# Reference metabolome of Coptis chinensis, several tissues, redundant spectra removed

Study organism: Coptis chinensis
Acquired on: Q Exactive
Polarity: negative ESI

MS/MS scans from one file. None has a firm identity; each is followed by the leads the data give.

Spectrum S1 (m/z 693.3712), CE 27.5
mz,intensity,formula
295.228,100,C18H31O3-
415.146,28,C15H27O13-
195.139,23,C12H19O2-
397.135,22,C15H25O12-
277.218,20,C18H29O2-
693.373,18,C33H57O15- precursor
59.014,17,C2H3O2-
89.024,12,C3H5O3-
101.024,11,C4H5O3-
71.014,10,C3H3O2-
283.061,8,C16H11O5-
113.025,5,C5H5O3-
-> Ion formula probably C33H57O15-. Confidence 0.86.

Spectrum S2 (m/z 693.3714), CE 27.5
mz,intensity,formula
295.228,100,C18H31O3-
183.139,52,C11H19O2-
397.135,47,C15H25O12-
693.372,29,C33H57O15- precursor
415.146,29,C15H27O13-
59.014,25,C2H3O2-
183.103,21,C10H15O3-
89.024,18,C3H5O3-
101.024,16,C4H5O3-
71.014,13,C3H3O2-
277.217,9,C18H29O2-
113.024,8,C5H5O3-
125.024,5,C6H5O3-
235.083,4,C9H15O7-
-> Ion formula probably C33H57O15-. Confidence 0.86.

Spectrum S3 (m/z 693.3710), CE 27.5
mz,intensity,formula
295.228,100,C18H31O3-
277.217,26,C18H29O2-
397.135,25,C15H25O12-
415.146,24,C15H27O13-
693.371,21,C33H57O15- precursor
195.139,19,C12H19O2-
59.014,16,C2H3O2-
89.024,13,C3H5O3-
101.024,9,C4H5O3-
71.014,9,C3H3O2-
113.025,6,C5H5O3-
171.102,5,C9H15O3-
-> Ion formula probably C33H57O15-. Confidence 0.86.

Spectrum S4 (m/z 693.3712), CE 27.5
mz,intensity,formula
295.228,100,C18H31O3-
397.135,72,C15H25O12-
277.217,71,C18H29O2-
171.103,45,C9H15O3-
693.371,45,C33H57O15- precursor
415.146,37,C15H27O13-
59.014,34,C2H3O2-
89.024,33,C3H5O3-
101.024,25,C4H5O3-
71.014,19,C3H3O2-
113.024,7,C5H5O3-
235.083,6,C9H15O7-
125.024,6,C6H5O3-
119.035,5,C4H7O4-
161.045,4,C6H9O5-
-> Ion formula probably C33H57O15-. Confidence 0.86.

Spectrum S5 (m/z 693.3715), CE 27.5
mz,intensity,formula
397.135,100,C15H25O12-
295.228,86,C18H31O3-
277.217,76,C18H29O2-
693.372,59,C33H57O15- precursor
171.103,49,C9H15O3-
59.014,45,C2H3O2-
415.145,44,C15H27O13-
89.024,40,C3H5O3-
101.024,30,C4H5O3-
71.014,28,C3H3O2-
113.024,12,C5H5O3-
125.024,11,C6H5O3-
235.082,9,C9H15O7-
119.035,8,C4H7O4-
73.030,4,C3H5O2-
-> Ion formula probably C33H57O15-. Confidence 0.86.

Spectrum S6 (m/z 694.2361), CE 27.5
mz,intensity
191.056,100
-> Formula candidates: C32H40NO16- (score 0.74, explains 93%). The first would be C32H41NO16 as [M-H]-. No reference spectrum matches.

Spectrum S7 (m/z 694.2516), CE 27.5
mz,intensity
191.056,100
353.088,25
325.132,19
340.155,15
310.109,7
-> Formula candidates: C36H40NO13- (score 0.38, explains 96%). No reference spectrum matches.

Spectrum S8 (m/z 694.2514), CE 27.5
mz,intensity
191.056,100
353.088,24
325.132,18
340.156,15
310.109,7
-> Formula candidates: C36H40NO13- (score 0.57, explains 100%). The first would be C36H41NO13 as [M-H]-. Under C36H40NO13-: main product ions: 353.088 C16H17O9-, 340.156 C20H22NO4-, 310.109 C18H16NO4-, 191.056 C7H11O6-. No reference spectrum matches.

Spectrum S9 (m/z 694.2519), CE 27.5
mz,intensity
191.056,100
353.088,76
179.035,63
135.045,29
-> Formula candidates: C36H40NO13- (score 0.28, explains 100%). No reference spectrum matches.

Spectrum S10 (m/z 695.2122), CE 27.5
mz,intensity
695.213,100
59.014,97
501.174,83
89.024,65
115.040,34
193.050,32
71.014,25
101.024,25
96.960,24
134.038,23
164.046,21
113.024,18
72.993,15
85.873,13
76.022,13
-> Low-mass fragments fit 115.040 C5H7O3-, 113.024 C5H5O3-, 101.024 C4H5O3-, 89.024 C3H5O3-, 72.993 C2HO3-, 71.014 C3H3O2-, 59.014 C2H3O2-. Formula: undetermined. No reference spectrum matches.

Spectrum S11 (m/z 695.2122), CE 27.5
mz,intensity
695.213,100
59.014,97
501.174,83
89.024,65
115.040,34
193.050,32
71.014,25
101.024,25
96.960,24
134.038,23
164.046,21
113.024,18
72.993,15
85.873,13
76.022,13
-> Low-mass fragments fit 115.040 C5H7O3-, 113.024 C5H5O3-, 101.024 C4H5O3-, 89.024 C3H5O3-, 72.993 C2HO3-, 71.014 C3H3O2-, 59.014 C2H3O2-. Formula: undetermined. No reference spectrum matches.

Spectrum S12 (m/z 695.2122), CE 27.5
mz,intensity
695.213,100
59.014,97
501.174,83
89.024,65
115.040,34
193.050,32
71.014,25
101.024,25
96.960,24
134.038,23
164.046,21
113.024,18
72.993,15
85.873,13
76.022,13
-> Low-mass fragments fit 115.040 C5H7O3-, 113.024 C5H5O3-, 101.024 C4H5O3-, 89.024 C3H5O3-, 72.993 C2HO3-, 71.014 C3H3O2-, 59.014 C2H3O2-. Formula: undetermined. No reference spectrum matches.

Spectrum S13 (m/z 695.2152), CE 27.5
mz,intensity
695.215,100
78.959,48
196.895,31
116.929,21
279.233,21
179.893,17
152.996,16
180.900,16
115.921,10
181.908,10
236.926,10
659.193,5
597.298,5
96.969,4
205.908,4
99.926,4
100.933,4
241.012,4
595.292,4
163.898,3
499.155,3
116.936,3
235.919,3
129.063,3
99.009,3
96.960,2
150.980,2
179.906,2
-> Neutral losses: 2 H2O to 659.193. Low-mass fragments fit 99.009 C4H3O3-. Formula: undetermined. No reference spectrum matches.

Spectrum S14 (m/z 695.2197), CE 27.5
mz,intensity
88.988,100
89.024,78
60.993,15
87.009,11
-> Low-mass fragments fit 89.024 C3H5O3-, 87.009 C3H3O3-. Formula: undetermined. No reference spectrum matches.

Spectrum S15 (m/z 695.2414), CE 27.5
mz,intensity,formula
137.024,100,C7H5O3-
299.078,32,C13H15O8-
93.034,20,C6H5O-
-> Ion formula probably C29H43O19-. Confidence 0.82.

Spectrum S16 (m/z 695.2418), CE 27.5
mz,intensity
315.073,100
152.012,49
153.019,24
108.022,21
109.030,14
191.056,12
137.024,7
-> Formula candidates: C29H43O19- (score 0.72, explains 98%); C40H40O9P- (score 0.24, explains 98%). Under C29H43O19-: assigned ions: 315.073 C13H15O9-, 191.056 C7H11O6-, 153.019 C7H5O4-, 137.024 C7H5O3-, 109.030 C6H5O2-. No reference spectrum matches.
